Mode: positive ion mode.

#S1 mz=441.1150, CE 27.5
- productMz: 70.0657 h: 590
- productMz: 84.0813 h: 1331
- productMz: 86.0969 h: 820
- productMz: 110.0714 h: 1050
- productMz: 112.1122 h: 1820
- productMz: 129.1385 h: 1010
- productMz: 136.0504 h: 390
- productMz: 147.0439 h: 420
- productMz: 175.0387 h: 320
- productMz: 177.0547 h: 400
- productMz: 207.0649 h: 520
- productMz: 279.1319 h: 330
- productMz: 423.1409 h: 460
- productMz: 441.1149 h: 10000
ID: By mass alone: 129.1385 C7H17N2+, 112.1122 C7H14N+, 110.0714 C5H8N3+, 86.0969 C5H12N+, 84.0813 C5H10N+. Possible markers: 110.0714 (histidine immonium), 86.0969 (leucine or isoleucine immonium), 84.0813 (lysine or pipecolate immonium). Formula candidates: C19H17N6O7+ (75% of fragment height). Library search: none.
